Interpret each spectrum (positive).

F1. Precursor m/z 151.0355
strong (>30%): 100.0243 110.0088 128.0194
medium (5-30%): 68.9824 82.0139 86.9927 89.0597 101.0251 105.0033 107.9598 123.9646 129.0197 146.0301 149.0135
Reads as magnesium adduct ion (MgC5H7N2O2+). Confidence 0.79. Retention time: 0.1 min.

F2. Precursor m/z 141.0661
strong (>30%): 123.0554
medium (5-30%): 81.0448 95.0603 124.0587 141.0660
Neutral losses: H2O to 123.0554, CH2O2 to 95.0603, C2H4O2 to 81.0448. Main product ions: 123.0554 C6H7N2O+, 95.0603 C5H7N2+, 81.0448 C4H5N2+. Tentatively imidazole propionate, O=C(O)CCc1c[nH]cn1 (C6H8N2O2, [M+H]+). Confidence 0.53. Retention time: 0.3 min.
Ranked candidates for C6H8N2O2 [M+H]+: imidazole propionate, O=C(O)CCc1c[nH]cn1 (0.53); 2-(1,2-dihydropyrazin-2-yl)acetic acid, O=C(O)CC1C=NC=CN1 (0.05); something else (0.42)

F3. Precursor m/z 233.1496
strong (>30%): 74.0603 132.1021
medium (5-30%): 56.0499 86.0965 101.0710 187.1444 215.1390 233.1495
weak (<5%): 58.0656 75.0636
Neutral losses: CH2O2 to 187.1444. Main product ions: 215.1390 C10H19N2O3+, 187.1444 C9H19N2O2+, 132.1021 C6H14NO2+, 86.0965 C5H12N+, 74.0603 C3H8NO+, 56.0499 C3H6N+. Ion C10H21N2O4+, likely [M+H]+ of C10H20N2O4; structure open. Class: Carboxylic acids and derivatives. Confidence 0.99. Retention time: 0.5 min.
Ranked candidates for C10H20N2O4 [M+H]+: Threonylleucine, CC(C)CC(NC(=O)C(N)C(C)O)C(=O)O (0.30); Thr-Ile, CCC(C)C(NC(=O)C(N)C(C)O)C(=O)O (0.10); something else (0.60)

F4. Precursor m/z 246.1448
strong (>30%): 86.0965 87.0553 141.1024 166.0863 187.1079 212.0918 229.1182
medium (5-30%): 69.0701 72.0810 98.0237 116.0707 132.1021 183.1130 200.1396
Neutral losses: NH3 to 229.1182, CH2O2 to 200.1396. Fragment formulas: 187.1079 C8H15N2O3+, 166.0863 C9H12NO2+, 141.1024 C7H13N2O+, 86.0965 C5H12N+. Ion C10H20N3O4+, likely [M+H]+ of C10H19N3O4; structure open. Class: Carboxylic acids and derivatives. Confidence 0.97. Retention time: 0.6 min.
Ranked candidates for C10H19N3O4 [M+H]+: Asparaginyl-Isoleucine, CCC(C)C(NC(=O)C(N)CC(N)=O)C(=O)O (0.18); Asn-Leu, CC(C)CC(NC(=O)C(N)CC(N)=O)C(=O)O (0.04); something else (0.78)

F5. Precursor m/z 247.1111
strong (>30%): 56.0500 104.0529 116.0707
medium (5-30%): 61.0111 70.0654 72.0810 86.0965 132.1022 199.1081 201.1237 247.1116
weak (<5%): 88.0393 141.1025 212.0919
Fragment formulas: 116.0707 C5H10NO2+, 104.0529 C4H10NS+. [M+H]+ of C10H18N2O3S; probably Methionylproline, CSCCC(N)C(=O)N1CCCC1C(=O)O or a near isomer. Confidence 0.75. Retention time: 0.6 min.
Ranked candidates for C10H18N2O3S [M+H]+: Methionylproline, CSCCC(N)C(=O)N1CCCC1C(=O)O (0.75); something else (0.25)

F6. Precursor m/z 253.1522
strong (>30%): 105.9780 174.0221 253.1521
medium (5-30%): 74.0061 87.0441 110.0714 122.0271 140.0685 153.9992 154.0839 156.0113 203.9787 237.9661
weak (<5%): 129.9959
Fragment formulas: 154.0839 C6H13NNaO2+, 140.0685 C5H11NNaO2+, 87.0441 C4H7O2+. Tentative composition C11H22N2NaO3+. Some main peaks are unassigned, so the spectrum may be mixed. Retention time: 0.7 min.

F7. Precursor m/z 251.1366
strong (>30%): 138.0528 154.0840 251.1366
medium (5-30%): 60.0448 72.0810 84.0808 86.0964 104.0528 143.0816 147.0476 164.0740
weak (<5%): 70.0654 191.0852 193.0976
Fragment formulas: 154.0840 C6H13NNaO2+, 138.0528 C5H9NNaO2+, 72.0810 C4H10N+. Ion C11H20N2NaO3+, likely [M+Na]+ of C11H20N2O3; structure open. Confidence 0.90. Retention time: 0.8 min.
Ranked candidates for C11H20N2O3 [M+Na]+: H-Ile-Pro-OH, CCC(C)C(N)C(=O)N1CCCC1C(=O)O (0.11); Leucylproline, CC(C)CC(N)C(=O)N1CCCC1C(=O)O (0.11); something else (0.78)

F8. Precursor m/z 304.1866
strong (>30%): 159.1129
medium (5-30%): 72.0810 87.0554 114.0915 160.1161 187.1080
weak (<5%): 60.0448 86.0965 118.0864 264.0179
Peaks explained: 187.1080 C8H15N2O3+, 159.1129 C7H15N2O2+, 72.0810 C4H10N+. [M+H]+ of C13H25N3O5; a weak lead is Ser-Val-Val, CC(C)C(NC(=O)C(NC(=O)C(N)CO)C(C)C)C(=O)O or something close to it. Confidence 0.66. Retention time: 0.8 min.
Ranked candidates for C13H25N3O5 [M+H]+: Ser-Val-Val, CC(C)C(NC(=O)C(NC(=O)C(N)CO)C(C)C)C(=O)O (0.66); something else (0.34)

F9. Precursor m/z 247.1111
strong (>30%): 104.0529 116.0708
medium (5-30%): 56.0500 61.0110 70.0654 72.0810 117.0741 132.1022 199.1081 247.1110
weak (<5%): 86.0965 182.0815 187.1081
Fragment formulas: 116.0708 C5H10NO2+, 104.0529 C4H10NS+, 70.0654 C4H8N+, 56.0500 C3H6N+. [M+H]+ of C10H18N2O3S; probably Methionylproline, CSCCC(N)C(=O)N1CCCC1C(=O)O or a near isomer. Confidence 0.76. Retention time: 0.8 min.
Ranked candidates for C10H18N2O3S [M+H]+: Methionylproline, CSCCC(N)C(=O)N1CCCC1C(=O)O (0.76); something else (0.24)

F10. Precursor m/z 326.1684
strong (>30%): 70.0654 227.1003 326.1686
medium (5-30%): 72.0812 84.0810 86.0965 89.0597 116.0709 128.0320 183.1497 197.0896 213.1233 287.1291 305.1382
Fragment formulas: 227.1003 C8H16N2NaO4+, 70.0654 C4H8N+. Ion C13H25N3NaO5+, likely [M+Na]+ of C13H25N3O5; structure open. Confidence 0.88. Retention time: 0.9 min.
Ranked candidates for C13H25N3O5 [M+Na]+: Ser-Val-Val, CC(C)C(NC(=O)C(NC(=O)C(N)CO)C(C)C)C(=O)O (0.31); Val-Ser-Val, CC(C)C(N)C(=O)NC(CO)C(=O)NC(C(=O)O)C(C)C (0.04); something else (0.65)

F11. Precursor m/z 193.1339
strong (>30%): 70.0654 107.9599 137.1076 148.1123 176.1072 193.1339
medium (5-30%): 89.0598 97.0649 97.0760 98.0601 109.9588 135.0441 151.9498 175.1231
Neutral losses: NH3 to 176.1072, H2O to 175.1231, CH3NO to 148.1123. Fragment formulas: 176.1072 C11H14NO+, 148.1123 C10H14N+, 137.1076 C8H13N2+, 70.0654 C4H8N+. Tentative composition C11H17N2O+. Confidence 0.53. Retention time: 0.9 min.

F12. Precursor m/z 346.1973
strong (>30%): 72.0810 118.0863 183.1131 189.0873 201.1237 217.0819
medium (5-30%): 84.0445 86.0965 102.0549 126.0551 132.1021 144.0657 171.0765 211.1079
Fragment formulas: 217.0819 C8H13N2O5+, 201.1237 C9H17N2O3+, 189.0873 C7H13N2O4+, 183.1131 C9H15N2O2+, 118.0863 C5H12NO2+, 72.0810 C4H10N+. [M+H]+ of C15H27N3O6; a weak lead is Glu-Val-Val, CC(C)C(NC(=O)C(NC(=O)C(N)CCC(=O)O)C(C)C)C(=O)O or something close to it. Confidence 0.60. Retention time: 0.9 min.
Ranked candidates for C15H27N3O6 [M+H]+: Glu-Val-Val, CC(C)C(NC(=O)C(NC(=O)C(N)CCC(=O)O)C(C)C)C(=O)O (0.60); something else (0.40)

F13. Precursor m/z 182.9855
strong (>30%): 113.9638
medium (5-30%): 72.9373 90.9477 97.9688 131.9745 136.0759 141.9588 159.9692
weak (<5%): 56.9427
Likely inorganic or metal-containing ion. Confidence 0.80. Retention time: 1.0 min.

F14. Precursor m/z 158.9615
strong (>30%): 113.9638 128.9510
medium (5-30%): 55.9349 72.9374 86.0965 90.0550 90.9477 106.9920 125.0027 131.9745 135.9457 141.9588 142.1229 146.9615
Likely inorganic or metal-containing ion. Confidence 0.80. Retention time: 1.0 min.

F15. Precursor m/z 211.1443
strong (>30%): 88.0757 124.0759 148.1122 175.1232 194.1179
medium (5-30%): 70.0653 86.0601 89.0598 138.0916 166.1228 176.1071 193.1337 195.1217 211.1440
Neutral losses: NH3 to 194.1179, H2O + NH3 to 176.1071, 2 H2O to 175.1232, CH3NO to 166.1228. The ion is C11H19N2O2+. A better scan would help confirm this. Confidence 0.98. Retention time: 1.0 min.
Ranked candidates for C11H18N2O2 [M+H]+: Cyclo(proline-leucine), CC(C)CC1NC(=O)C2CCCN2C1=O (0.25); something else (0.75)

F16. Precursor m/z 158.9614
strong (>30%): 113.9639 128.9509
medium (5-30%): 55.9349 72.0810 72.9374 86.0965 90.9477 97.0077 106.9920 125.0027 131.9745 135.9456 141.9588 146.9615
Likely inorganic or metal-containing ion. Confidence 0.80. Retention time: 1.1 min.

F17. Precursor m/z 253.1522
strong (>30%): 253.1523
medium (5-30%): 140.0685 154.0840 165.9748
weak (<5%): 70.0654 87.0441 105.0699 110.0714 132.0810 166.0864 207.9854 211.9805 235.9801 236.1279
Peaks explained: 154.0840 C6H13NNaO2+, 140.0685 C5H11NNaO2+, 132.0810 C9H10N+, 87.0441 C4H7O2+. Ion C11H22N2NaO3+, likely [M+Na]+ of C11H22N2O3; structure open. Confidence 0.78. Retention time: 1.1 min.
Ranked candidates for C11H22N2O3 [M+Na]+: Valylleucine, CC(C)CC(NC(=O)C(N)C(C)C)C(=O)O (0.07); Leucylvaline, CC(C)CC(N)C(=O)NC(C(=O)O)C(C)C (0.06); something else (0.87)

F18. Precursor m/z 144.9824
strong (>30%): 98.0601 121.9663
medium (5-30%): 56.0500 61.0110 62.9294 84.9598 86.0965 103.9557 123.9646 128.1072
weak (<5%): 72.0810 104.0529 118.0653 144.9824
Likely inorganic or metal-containing ion. Confidence 0.80. Retention time: 1.1 min.

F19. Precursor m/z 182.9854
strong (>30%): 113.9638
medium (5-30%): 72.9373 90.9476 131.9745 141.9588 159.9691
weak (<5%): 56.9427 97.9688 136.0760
Likely inorganic or metal-containing ion. Confidence 0.80. Retention time: 1.1 min.

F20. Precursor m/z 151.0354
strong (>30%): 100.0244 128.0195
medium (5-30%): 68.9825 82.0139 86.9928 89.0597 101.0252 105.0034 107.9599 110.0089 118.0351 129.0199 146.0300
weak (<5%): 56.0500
Reads as magnesium adduct ion (MgC5H7N2O2+). Confidence 0.79. Retention time: 1.2 min.

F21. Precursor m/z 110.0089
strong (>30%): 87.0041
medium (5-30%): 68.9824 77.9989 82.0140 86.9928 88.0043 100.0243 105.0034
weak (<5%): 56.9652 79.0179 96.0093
Reads as magnesium adduct ion (MgC3H4NO2+). Confidence 0.94. Retention time: 1.3 min.

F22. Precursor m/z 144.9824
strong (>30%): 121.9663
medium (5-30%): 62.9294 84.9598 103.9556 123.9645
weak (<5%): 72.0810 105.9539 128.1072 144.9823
Likely inorganic or metal-containing ion. Confidence 0.80. Retention time: 1.3 min.

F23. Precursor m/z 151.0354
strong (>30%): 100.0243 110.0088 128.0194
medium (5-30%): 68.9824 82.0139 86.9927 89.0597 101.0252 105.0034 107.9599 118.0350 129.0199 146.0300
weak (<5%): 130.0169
Reads as magnesium adduct ion (MgC5H7N2O2+). Confidence 0.79. Retention time: 1.4 min.

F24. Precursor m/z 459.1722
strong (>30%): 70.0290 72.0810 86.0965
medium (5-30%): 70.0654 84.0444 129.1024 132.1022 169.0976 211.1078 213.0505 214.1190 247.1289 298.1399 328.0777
Tentative composition C18H27N4O10+. Confidence 0.61. Retention time: 1.4 min.

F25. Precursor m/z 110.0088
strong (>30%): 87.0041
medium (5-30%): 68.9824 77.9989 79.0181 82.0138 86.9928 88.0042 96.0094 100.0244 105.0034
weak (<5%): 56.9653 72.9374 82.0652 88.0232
Reads as magnesium adduct ion (MgC3H4NO2+). Confidence 0.94. Retention time: 1.5 min.

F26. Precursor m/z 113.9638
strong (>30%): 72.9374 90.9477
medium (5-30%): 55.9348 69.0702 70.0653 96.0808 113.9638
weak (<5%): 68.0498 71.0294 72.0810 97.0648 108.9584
Reads as iron adduct ion (FeC2H4NO+). Confidence 0.97. Retention time: 1.5 min.

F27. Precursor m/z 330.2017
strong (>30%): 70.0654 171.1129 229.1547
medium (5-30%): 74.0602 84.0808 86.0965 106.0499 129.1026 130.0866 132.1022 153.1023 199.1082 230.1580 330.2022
Main product ions: 229.1547 C11H21N2O3+, 199.1082 C9H15N2O3+, 171.1129 C8H15N2O2+, 86.0965 C5H12N+, 84.0808 C5H10N+, 70.0654 C4H8N+. Ion C15H28N3O5+, likely [M+H]+ of C15H27N3O5; structure open. Confidence 0.99. Retention time: 1.5 min.
Ranked candidates for C15H27N3O5 [M+H]+: Thr-Pro-Ile, CCC(C)C(NC(=O)C1CCCN1C(=O)C(N)C(C)O)C(=O)O (0.27); Thr-Pro-Leu, CC(C)CC(NC(=O)C1CCCN1C(=O)C(N)C(C)O)C(=O)O (0.15); something else (0.58)

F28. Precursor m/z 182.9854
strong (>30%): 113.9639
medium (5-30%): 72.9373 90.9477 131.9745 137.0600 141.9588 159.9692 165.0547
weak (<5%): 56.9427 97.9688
Likely inorganic or metal-containing ion. Confidence 0.80. Retention time: 1.5 min.

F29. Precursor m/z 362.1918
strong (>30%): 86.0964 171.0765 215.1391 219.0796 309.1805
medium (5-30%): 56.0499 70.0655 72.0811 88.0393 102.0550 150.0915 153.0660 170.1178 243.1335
Tentative composition C15H28N3O7+. This ion alone may not settle the call. Confidence 0.57. Retention time: 1.5 min.

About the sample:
Sample origin: Homo sapiens
Mass spectrometer: Q Exactive
Study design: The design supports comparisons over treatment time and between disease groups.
Preparation in this study: Stool extracts analysed by LC-MS/MS on a Q Exactive with data-dependent acquisition.
Material: feces
Clinical group: ulcerative colitis
Time: week 1
Data set: Untargeted Metabolomics Samples UCSD
